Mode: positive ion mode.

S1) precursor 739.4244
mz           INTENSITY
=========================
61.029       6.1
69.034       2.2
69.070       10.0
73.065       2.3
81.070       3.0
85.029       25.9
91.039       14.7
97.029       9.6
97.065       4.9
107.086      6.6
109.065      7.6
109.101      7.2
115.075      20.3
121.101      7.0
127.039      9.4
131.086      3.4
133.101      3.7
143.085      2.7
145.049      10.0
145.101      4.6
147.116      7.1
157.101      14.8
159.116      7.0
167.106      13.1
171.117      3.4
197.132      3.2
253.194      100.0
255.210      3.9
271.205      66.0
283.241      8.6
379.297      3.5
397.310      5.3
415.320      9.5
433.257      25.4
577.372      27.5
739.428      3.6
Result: Tentatively CC(CCC1(O)OC2CC3C4CC=C5CC(OC6OC(CO)C(O)C(O)C6O)CCC5(C)C4CCC3(C)C2C1C)COC1OC(CO)C(O)C(O)C1O or a related isomer (C39H64O14, [M+H-H2O]+). Class: Steroids and steroid derivatives. (p = 0.51). It comes off at 296 s.
Structure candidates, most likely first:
- CC(CCC1(O)OC2CC3C4CC=C5CC(OC6OC(CO)C(O)C(O)C6O)CCC5(C)C4CCC3(C)C2C1C)COC1OC(CO)C(O)C(O)C1O as [M+H-H2O]+, p=0.13
- Funkioside C, CC1CCC2(OC1)OC1CC3C4CC=C5CC(OC6OC(CO)C(OC7OC(CO)C(O)C(O)C7O)C(O)C6O)CCC5(C)C4CCC3(C)C1C2C as [M+H]+, p=0.13
- Melongoside F, CC1CCC2(OC1)OC1CC3C4CC=C5CC(OC6OC(CO)C(O)C(O)C6OC6OC(CO)C(O)C(O)C6O)CCC5(C)C4CCC3(C)C1C2C as [M+H]+, p=0.07
- CC1CCC2(OC1)OC1CC3C4CC=C5CC(OC6OC(CO)C(O)C(OC7OC(CO)C(O)C(O)C7O)C6O)CCC5(C)C4CCC3(C)C1C2C as [M+H]+, p=0.04
- none of these, p=0.63
Assigned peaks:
- m/z 61.029 C2H5O2+
- m/z 69.070 C5H9+
- m/z 85.029 C4H5O2+
- m/z 91.039 C3H7O3+
- m/z 97.029 C5H5O2+
- m/z 97.065 C6H9O+
- m/z 107.086 C8H11+
- m/z 109.065 C7H9O+
- m/z 109.101 C8H13+
- m/z 115.075 C6H11O2+
- m/z 121.101 C9H13+
- m/z 127.039 C6H7O3+
- m/z 145.049 C6H9O4+
- m/z 145.101 C11H13+
- m/z 147.116 C11H15+
- m/z 157.101 C12H13+
- m/z 159.116 C12H15+
- m/z 167.106 C10H15O2+
- m/z 253.194 C19H25+
- m/z 271.205 C19H27O+
- m/z 283.241 C21H31+
- m/z 397.310 C27H41O2+
- m/z 415.320 C27H43O3+
- m/z 433.257 C25H37O6+
- m/z 577.372 C33H53O8+
- m/z 739.428 C39H63O13+ precursor

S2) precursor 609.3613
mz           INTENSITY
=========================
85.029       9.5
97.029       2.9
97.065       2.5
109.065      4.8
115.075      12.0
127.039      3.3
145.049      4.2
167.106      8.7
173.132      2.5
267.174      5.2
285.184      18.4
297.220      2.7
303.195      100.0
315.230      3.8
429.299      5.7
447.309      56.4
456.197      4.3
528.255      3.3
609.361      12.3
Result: Ion C33H53O10+, likely [M+H]+ of C33H52O10; structure open. (p = 0.78). It comes off at 296 s.
Assigned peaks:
- m/z 85.029 C4H5O2+
- m/z 109.065 C7H9O+
- m/z 115.075 C6H11O2+
- m/z 145.049 C6H9O4+
- m/z 167.106 C10H15O2+
- m/z 267.174 C19H23O+
- m/z 285.184 C19H25O2+
- m/z 303.195 C19H27O3+
- m/z 429.299 C27H41O4+
- m/z 447.309 C27H43O5+
- m/z 609.361 C33H53O10+ precursor

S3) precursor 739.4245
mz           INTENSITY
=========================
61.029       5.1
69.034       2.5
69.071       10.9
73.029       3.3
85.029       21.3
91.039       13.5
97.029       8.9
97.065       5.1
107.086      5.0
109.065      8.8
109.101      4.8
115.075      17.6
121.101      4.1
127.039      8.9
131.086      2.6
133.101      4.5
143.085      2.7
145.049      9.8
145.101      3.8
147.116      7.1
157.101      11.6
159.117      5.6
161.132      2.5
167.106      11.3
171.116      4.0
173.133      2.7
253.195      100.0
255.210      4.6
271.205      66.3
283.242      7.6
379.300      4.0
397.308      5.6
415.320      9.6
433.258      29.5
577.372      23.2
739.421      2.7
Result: Tentatively CC(CCC1(O)OC2CC3C4CC=C5CC(OC6OC(CO)C(O)C(O)C6O)CCC5(C)C4CCC3(C)C2C1C)COC1OC(CO)C(O)C(O)C1O or a related isomer (C39H64O14, [M+H-H2O]+). Class: Steroids and steroid derivatives. (p = 0.51). It comes off at 297 s.
Structure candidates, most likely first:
- CC(CCC1(O)OC2CC3C4CC=C5CC(OC6OC(CO)C(O)C(O)C6O)CCC5(C)C4CCC3(C)C2C1C)COC1OC(CO)C(O)C(O)C1O as [M+H-H2O]+, p=0.13
- Funkioside C, CC1CCC2(OC1)OC1CC3C4CC=C5CC(OC6OC(CO)C(OC7OC(CO)C(O)C(O)C7O)C(O)C6O)CCC5(C)C4CCC3(C)C1C2C as [M+H]+, p=0.13
- Melongoside F, CC1CCC2(OC1)OC1CC3C4CC=C5CC(OC6OC(CO)C(O)C(O)C6OC6OC(CO)C(O)C(O)C6O)CCC5(C)C4CCC3(C)C1C2C as [M+H]+, p=0.07
- CC1CCC2(OC1)OC1CC3C4CC=C5CC(OC6OC(CO)C(O)C(OC7OC(CO)C(O)C(O)C7O)C6O)CCC5(C)C4CCC3(C)C1C2C as [M+H]+, p=0.04
- none of these, p=0.63
Assigned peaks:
- m/z 61.029 C2H5O2+
- m/z 69.071 C5H9+
- m/z 85.029 C4H5O2+
- m/z 91.039 C3H7O3+
- m/z 97.029 C5H5O2+
- m/z 97.065 C6H9O+
- m/z 107.086 C8H11+
- m/z 109.065 C7H9O+
- m/z 109.101 C8H13+
- m/z 115.075 C6H11O2+
- m/z 121.101 C9H13+
- m/z 127.039 C6H7O3+
- m/z 133.101 C10H13+
- m/z 145.049 C6H9O4+
- m/z 147.116 C11H15+
- m/z 157.101 C12H13+
- m/z 159.117 C12H15+
- m/z 167.106 C10H15O2+
- m/z 253.195 C19H25+
- m/z 255.210 C19H27+
- m/z 271.205 C19H27O+
- m/z 283.242 C21H31+
- m/z 415.320 C27H43O3+
- m/z 433.258 C25H37O6+
- m/z 577.372 C33H53O8+
- m/z 739.421 C39H63O13+ precursor

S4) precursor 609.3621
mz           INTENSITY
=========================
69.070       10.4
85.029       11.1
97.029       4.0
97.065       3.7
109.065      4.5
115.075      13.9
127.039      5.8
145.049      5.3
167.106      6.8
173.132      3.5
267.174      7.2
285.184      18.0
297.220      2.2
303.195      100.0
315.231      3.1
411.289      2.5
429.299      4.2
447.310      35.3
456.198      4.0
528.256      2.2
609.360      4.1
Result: Ion C33H53O10+, likely [M+H]+ of C33H52O10; structure open. (p = 0.78). It comes off at 297 s.
Assigned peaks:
- m/z 69.070 C5H9+
- m/z 85.029 C4H5O2+
- m/z 97.029 C5H5O2+
- m/z 109.065 C7H9O+
- m/z 115.075 C6H11O2+
- m/z 127.039 C6H7O3+
- m/z 145.049 C6H9O4+
- m/z 167.106 C10H15O2+
- m/z 267.174 C19H23O+
- m/z 285.184 C19H25O2+
- m/z 303.195 C19H27O3+
- m/z 429.299 C27H41O4+
- m/z 447.310 C27H43O5+
- m/z 609.360 C33H53O10+ precursor

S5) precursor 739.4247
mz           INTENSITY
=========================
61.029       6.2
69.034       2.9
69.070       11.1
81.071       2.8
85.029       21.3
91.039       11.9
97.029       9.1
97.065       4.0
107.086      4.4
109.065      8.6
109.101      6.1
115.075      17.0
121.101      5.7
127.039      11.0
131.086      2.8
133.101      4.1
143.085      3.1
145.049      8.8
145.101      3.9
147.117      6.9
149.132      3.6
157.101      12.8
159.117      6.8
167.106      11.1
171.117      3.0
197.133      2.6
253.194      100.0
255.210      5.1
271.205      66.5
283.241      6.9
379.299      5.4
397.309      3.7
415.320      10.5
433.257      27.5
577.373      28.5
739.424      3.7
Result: Tentatively CC(CCC1(O)OC2CC3C4CC=C5CC(OC6OC(CO)C(O)C(O)C6O)CCC5(C)C4CCC3(C)C2C1C)COC1OC(CO)C(O)C(O)C1O or a related isomer (C39H64O14, [M+H-H2O]+). Class: Steroids and steroid derivatives. (p = 0.51). It comes off at 298 s.
Structure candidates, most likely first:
- CC(CCC1(O)OC2CC3C4CC=C5CC(OC6OC(CO)C(O)C(O)C6O)CCC5(C)C4CCC3(C)C2C1C)COC1OC(CO)C(O)C(O)C1O as [M+H-H2O]+, p=0.13
- Funkioside C, CC1CCC2(OC1)OC1CC3C4CC=C5CC(OC6OC(CO)C(OC7OC(CO)C(O)C(O)C7O)C(O)C6O)CCC5(C)C4CCC3(C)C1C2C as [M+H]+, p=0.13
- Melongoside F, CC1CCC2(OC1)OC1CC3C4CC=C5CC(OC6OC(CO)C(O)C(O)C6OC6OC(CO)C(O)C(O)C6O)CCC5(C)C4CCC3(C)C1C2C as [M+H]+, p=0.07
- CC1CCC2(OC1)OC1CC3C4CC=C5CC(OC6OC(CO)C(O)C(OC7OC(CO)C(O)C(O)C7O)C6O)CCC5(C)C4CCC3(C)C1C2C as [M+H]+, p=0.04
- none of these, p=0.63
Assigned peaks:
- m/z 61.029 C2H5O2+
- m/z 69.070 C5H9+
- m/z 85.029 C4H5O2+
- m/z 91.039 C3H7O3+
- m/z 97.029 C5H5O2+
- m/z 107.086 C8H11+
- m/z 109.065 C7H9O+
- m/z 109.101 C8H13+
- m/z 115.075 C6H11O2+
- m/z 121.101 C9H13+
- m/z 127.039 C6H7O3+
- m/z 133.101 C10H13+
- m/z 145.049 C6H9O4+
- m/z 147.117 C11H15+
- m/z 157.101 C12H13+
- m/z 159.117 C12H15+
- m/z 167.106 C10H15O2+
- m/z 253.194 C19H25+
- m/z 255.210 C19H27+
- m/z 271.205 C19H27O+
- m/z 283.241 C21H31+
- m/z 379.299 C27H39O+
- m/z 415.320 C27H43O3+
- m/z 433.257 C25H37O6+
- m/z 577.373 C33H53O8+
- m/z 739.424 C39H63O13+ precursor

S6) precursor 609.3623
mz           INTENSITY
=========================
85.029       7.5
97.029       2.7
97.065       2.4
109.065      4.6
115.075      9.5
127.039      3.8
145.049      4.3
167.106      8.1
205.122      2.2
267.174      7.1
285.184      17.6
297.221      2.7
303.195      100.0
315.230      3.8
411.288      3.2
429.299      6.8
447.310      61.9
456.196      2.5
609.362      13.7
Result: Ion C33H53O10+, likely [M+H]+ of C33H52O10; structure open. (p = 0.78). It comes off at 299 s.
Assigned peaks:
- m/z 85.029 C4H5O2+
- m/z 109.065 C7H9O+
- m/z 115.075 C6H11O2+
- m/z 145.049 C6H9O4+
- m/z 167.106 C10H15O2+
- m/z 267.174 C19H23O+
- m/z 285.184 C19H25O2+
- m/z 303.195 C19H27O3+
- m/z 429.299 C27H41O4+
- m/z 447.310 C27H43O5+
- m/z 609.362 C33H53O10+ precursor

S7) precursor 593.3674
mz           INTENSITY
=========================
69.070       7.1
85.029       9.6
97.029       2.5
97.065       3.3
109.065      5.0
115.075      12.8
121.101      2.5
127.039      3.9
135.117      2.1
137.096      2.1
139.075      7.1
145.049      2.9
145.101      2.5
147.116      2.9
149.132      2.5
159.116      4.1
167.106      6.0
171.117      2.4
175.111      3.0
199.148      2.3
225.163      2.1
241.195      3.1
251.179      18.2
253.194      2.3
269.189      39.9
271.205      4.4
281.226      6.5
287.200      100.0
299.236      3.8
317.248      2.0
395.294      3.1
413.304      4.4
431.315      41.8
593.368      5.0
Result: Ion C33H53O9+, likely [M+H]+ of C33H52O9; structure open. Class: Steroids and steroid derivatives. (p = 0.74). It comes off at 299 s.
Assigned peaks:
- m/z 69.070 C5H9+
- m/z 85.029 C4H5O2+
- m/z 109.065 C7H9O+
- m/z 115.075 C6H11O2+
- m/z 139.075 C8H11O2+
- m/z 159.116 C12H15+
- m/z 167.106 C10H15O2+
- m/z 251.179 C19H23+
- m/z 269.189 C19H25O+
- m/z 271.205 C19H27O+
- m/z 281.226 C21H29+
- m/z 287.200 C19H27O2+
- m/z 413.304 C27H41O3+
- m/z 431.315 C27H43O4+
- m/z 593.368 C33H53O9+ precursor

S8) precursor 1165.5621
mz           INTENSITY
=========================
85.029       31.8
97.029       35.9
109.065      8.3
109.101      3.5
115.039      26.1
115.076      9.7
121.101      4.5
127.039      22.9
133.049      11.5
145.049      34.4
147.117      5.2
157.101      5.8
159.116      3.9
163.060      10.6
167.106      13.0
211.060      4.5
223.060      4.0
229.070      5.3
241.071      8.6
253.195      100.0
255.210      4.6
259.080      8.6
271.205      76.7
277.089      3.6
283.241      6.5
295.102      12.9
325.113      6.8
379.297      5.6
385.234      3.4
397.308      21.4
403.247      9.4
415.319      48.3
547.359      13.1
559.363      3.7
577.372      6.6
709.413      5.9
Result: Tentatively CC1CCC2(OC1)OC1CC3C4CC=C5CC(OC6OC(CO)C(OC7OC(CO)C(O)C(OC8OCC(O)C(O)C8O)C7OC7OC(CO)C(O)C(OC8OCC(O)C(O)C8O)C7O)C(O)C6O)CCC5(C)C4CCC3(C)C1C2C or a related isomer (C55H88O26, [M+H]+). Class: Steroids and steroid derivatives. (p = 0.51). It comes off at 299 s.
Assigned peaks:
- m/z 85.029 C4H5O2+
- m/z 97.029 C5H5O2+
- m/z 109.065 C7H9O+
- m/z 115.039 C5H7O3+
- m/z 115.076 C6H11O2+
- m/z 121.101 C9H13+
- m/z 127.039 C6H7O3+
- m/z 133.049 C5H9O4+
- m/z 145.049 C6H9O4+
- m/z 147.117 C11H15+
- m/z 157.101 C12H13+
- m/z 163.060 C6H11O5+
- m/z 167.106 C10H15O2+
- m/z 211.060 C10H11O5+
- m/z 223.060 C11H11O5+
- m/z 229.070 C10H13O6+
- m/z 241.071 C11H13O6+
- m/z 253.195 C19H25+
- m/z 255.210 C19H27+
- m/z 259.080 C11H15O7+
- m/z 271.205 C19H27O+
- m/z 283.241 C21H31+
- m/z 295.102 C11H19O9+
- m/z 325.113 C12H21O10+
- m/z 403.247 C24H35O5+
- m/z 415.319 C27H43O3+
- m/z 709.413 C38H61O12+

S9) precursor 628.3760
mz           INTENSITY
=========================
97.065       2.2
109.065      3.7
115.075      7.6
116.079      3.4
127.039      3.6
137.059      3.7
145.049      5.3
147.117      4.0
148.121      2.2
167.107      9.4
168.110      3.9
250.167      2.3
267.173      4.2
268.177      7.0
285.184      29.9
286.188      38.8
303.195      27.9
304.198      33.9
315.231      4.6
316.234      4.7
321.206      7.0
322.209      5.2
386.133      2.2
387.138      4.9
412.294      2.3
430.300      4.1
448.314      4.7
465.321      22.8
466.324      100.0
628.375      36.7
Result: The ion is C33H55O11+. What was isolated is the M+1 isotope of that ion. It comes off at 299 s.

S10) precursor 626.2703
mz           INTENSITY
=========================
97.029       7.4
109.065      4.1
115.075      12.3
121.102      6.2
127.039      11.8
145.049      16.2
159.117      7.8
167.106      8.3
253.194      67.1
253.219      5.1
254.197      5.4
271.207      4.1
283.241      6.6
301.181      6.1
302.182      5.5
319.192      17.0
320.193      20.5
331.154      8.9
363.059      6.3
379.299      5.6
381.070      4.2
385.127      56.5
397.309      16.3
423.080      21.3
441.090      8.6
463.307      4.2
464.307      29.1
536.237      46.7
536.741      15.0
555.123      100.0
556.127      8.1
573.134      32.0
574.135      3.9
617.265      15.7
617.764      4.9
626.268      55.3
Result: By mass alone: 159.117 C12H15+, 121.102 C9H13+, 115.075 C6H11O2+, 97.029 C5H5O2+. It comes off at 299 s.

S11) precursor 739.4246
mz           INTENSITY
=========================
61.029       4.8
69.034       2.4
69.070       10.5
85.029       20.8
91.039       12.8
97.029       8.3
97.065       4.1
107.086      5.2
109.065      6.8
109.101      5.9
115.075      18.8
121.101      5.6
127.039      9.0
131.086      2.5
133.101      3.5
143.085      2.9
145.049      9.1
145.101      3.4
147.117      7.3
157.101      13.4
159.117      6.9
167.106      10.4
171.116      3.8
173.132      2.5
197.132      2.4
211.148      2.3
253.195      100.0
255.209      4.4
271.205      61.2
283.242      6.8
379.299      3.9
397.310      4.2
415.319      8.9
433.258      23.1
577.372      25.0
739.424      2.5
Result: Tentatively CC(CCC1(O)OC2CC3C4CC=C5CC(OC6OC(CO)C(O)C(O)C6O)CCC5(C)C4CCC3(C)C2C1C)COC1OC(CO)C(O)C(O)C1O or a related isomer (C39H64O14, [M+H-H2O]+). Class: Steroids and steroid derivatives. (p = 0.51). It comes off at 300 s.
Structure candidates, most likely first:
- CC(CCC1(O)OC2CC3C4CC=C5CC(OC6OC(CO)C(O)C(O)C6O)CCC5(C)C4CCC3(C)C2C1C)COC1OC(CO)C(O)C(O)C1O as [M+H-H2O]+, p=0.13
- Funkioside C, CC1CCC2(OC1)OC1CC3C4CC=C5CC(OC6OC(CO)C(OC7OC(CO)C(O)C(O)C7O)C(O)C6O)CCC5(C)C4CCC3(C)C1C2C as [M+H]+, p=0.13
- Melongoside F, CC1CCC2(OC1)OC1CC3C4CC=C5CC(OC6OC(CO)C(O)C(O)C6OC6OC(CO)C(O)C(O)C6O)CCC5(C)C4CCC3(C)C1C2C as [M+H]+, p=0.07
- CC1CCC2(OC1)OC1CC3C4CC=C5CC(OC6OC(CO)C(O)C(OC7OC(CO)C(O)C(O)C7O)C6O)CCC5(C)C4CCC3(C)C1C2C as [M+H]+, p=0.04
- none of these, p=0.63
Assigned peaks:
- m/z 61.029 C2H5O2+
- m/z 69.070 C5H9+
- m/z 85.029 C4H5O2+
- m/z 91.039 C3H7O3+
- m/z 97.029 C5H5O2+
- m/z 97.065 C6H9O+
- m/z 107.086 C8H11+
- m/z 109.065 C7H9O+
- m/z 109.101 C8H13+
- m/z 115.075 C6H11O2+
- m/z 121.101 C9H13+
- m/z 127.039 C6H7O3+
- m/z 145.049 C6H9O4+
- m/z 147.117 C11H15+
- m/z 157.101 C12H13+
- m/z 159.117 C12H15+
- m/z 167.106 C10H15O2+
- m/z 253.195 C19H25+
- m/z 271.205 C19H27O+
- m/z 283.242 C21H31+
- m/z 397.310 C27H41O2+
- m/z 415.319 C27H43O3+
- m/z 433.258 C25H37O6+
- m/z 577.372 C33H53O8+
- m/z 739.424 C39H63O13+ precursor

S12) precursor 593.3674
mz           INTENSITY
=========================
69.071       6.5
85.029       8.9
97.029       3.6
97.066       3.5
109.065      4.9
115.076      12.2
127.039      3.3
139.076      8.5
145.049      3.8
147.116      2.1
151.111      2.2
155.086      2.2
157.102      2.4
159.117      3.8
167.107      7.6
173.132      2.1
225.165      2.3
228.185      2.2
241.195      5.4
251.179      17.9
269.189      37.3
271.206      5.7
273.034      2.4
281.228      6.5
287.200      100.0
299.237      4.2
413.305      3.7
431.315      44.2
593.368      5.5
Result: Ion C33H53O9+, likely [M+H]+ of C33H52O9; structure open. Class: Steroids and steroid derivatives. (p = 0.74). It comes off at 300 s.
Assigned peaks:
- m/z 69.071 C5H9+
- m/z 85.029 C4H5O2+
- m/z 109.065 C7H9O+
- m/z 115.076 C6H11O2+
- m/z 139.076 C8H11O2+
- m/z 167.107 C10H15O2+
- m/z 241.195 C18H25+
- m/z 251.179 C19H23+
- m/z 269.189 C19H25O+
- m/z 271.206 C19H27O+
- m/z 281.228 C21H29+
- m/z 287.200 C19H27O2+
- m/z 299.237 C21H31O+
- m/z 431.315 C27H43O4+
- m/z 593.368 C33H53O9+ precursor

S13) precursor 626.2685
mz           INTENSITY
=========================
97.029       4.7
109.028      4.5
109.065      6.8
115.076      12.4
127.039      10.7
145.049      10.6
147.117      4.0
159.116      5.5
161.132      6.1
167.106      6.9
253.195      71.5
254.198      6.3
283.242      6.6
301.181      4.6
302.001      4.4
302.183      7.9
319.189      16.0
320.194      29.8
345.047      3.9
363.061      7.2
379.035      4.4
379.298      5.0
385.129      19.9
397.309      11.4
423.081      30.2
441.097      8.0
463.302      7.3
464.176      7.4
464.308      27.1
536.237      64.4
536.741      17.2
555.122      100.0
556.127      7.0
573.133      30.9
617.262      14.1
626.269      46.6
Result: By mass alone: 161.132 C12H17+, 159.116 C12H15+, 115.076 C6H11O2+, 109.065 C7H9O+. It comes off at 301 s.

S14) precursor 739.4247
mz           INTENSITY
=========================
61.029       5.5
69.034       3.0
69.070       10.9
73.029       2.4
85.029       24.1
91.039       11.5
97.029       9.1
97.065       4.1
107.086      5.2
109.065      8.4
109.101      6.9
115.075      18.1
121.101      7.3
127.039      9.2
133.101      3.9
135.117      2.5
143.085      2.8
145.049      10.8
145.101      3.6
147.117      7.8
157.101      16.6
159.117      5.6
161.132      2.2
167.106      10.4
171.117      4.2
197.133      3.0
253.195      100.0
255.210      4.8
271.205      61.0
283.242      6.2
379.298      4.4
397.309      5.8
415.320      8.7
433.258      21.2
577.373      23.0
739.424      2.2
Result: Tentatively CC(CCC1(O)OC2CC3C4CC=C5CC(OC6OC(CO)C(O)C(O)C6O)CCC5(C)C4CCC3(C)C2C1C)COC1OC(CO)C(O)C(O)C1O or a related isomer (C39H64O14, [M+H-H2O]+). Class: Steroids and steroid derivatives. (p = 0.51). It comes off at 301 s.
Structure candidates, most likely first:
- CC(CCC1(O)OC2CC3C4CC=C5CC(OC6OC(CO)C(O)C(O)C6O)CCC5(C)C4CCC3(C)C2C1C)COC1OC(CO)C(O)C(O)C1O as [M+H-H2O]+, p=0.13
- Funkioside C, CC1CCC2(OC1)OC1CC3C4CC=C5CC(OC6OC(CO)C(OC7OC(CO)C(O)C(O)C7O)C(O)C6O)CCC5(C)C4CCC3(C)C1C2C as [M+H]+, p=0.13
- Melongoside F, CC1CCC2(OC1)OC1CC3C4CC=C5CC(OC6OC(CO)C(O)C(O)C6OC6OC(CO)C(O)C(O)C6O)CCC5(C)C4CCC3(C)C1C2C as [M+H]+, p=0.07
- CC1CCC2(OC1)OC1CC3C4CC=C5CC(OC6OC(CO)C(O)C(OC7OC(CO)C(O)C(O)C7O)C6O)CCC5(C)C4CCC3(C)C1C2C as [M+H]+, p=0.04
- none of these, p=0.63
Assigned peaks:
- m/z 61.029 C2H5O2+
- m/z 69.070 C5H9+
- m/z 85.029 C4H5O2+
- m/z 91.039 C3H7O3+
- m/z 97.029 C5H5O2+
- m/z 97.065 C6H9O+
- m/z 107.086 C8H11+
- m/z 109.065 C7H9O+
- m/z 109.101 C8H13+
- m/z 115.075 C6H11O2+
- m/z 121.101 C9H13+
- m/z 127.039 C6H7O3+
- m/z 145.049 C6H9O4+
- m/z 147.117 C11H15+
- m/z 157.101 C12H13+
- m/z 159.117 C12H15+
- m/z 167.106 C10H15O2+
- m/z 171.117 C13H15+
- m/z 253.195 C19H25+
- m/z 271.205 C19H27O+
- m/z 283.242 C21H31+
- m/z 379.298 C27H39O+
- m/z 397.309 C27H41O2+
- m/z 415.320 C27H43O3+
- m/z 433.258 C25H37O6+
- m/z 577.373 C33H53O8+
- m/z 739.424 C39H63O13+ precursor

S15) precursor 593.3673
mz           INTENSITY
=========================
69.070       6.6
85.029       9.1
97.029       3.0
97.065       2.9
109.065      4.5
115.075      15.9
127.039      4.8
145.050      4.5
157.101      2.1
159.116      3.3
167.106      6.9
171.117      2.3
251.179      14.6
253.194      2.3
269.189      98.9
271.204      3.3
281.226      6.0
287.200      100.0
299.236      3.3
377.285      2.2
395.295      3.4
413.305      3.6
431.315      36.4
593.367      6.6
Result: Ion C33H53O9+, likely [M+H]+ of C33H52O9; structure open. Class: Steroids and steroid derivatives. (p = 0.74). It comes off at 301 s.
Assigned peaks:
- m/z 69.070 C5H9+
- m/z 85.029 C4H5O2+
- m/z 109.065 C7H9O+
- m/z 115.075 C6H11O2+
- m/z 127.039 C6H7O3+
- m/z 145.050 C6H9O4+
- m/z 167.106 C10H15O2+
- m/z 251.179 C19H23+
- m/z 269.189 C19H25O+
- m/z 281.226 C21H29+
- m/z 287.200 C19H27O2+
- m/z 431.315 C27H43O4+
- m/z 593.367 C33H53O9+ precursor

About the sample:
Organism: Clivia miniata
Instrument: Orbitrap Fusion
Setting: botanical garden, adult live plants
Material: stem
Study: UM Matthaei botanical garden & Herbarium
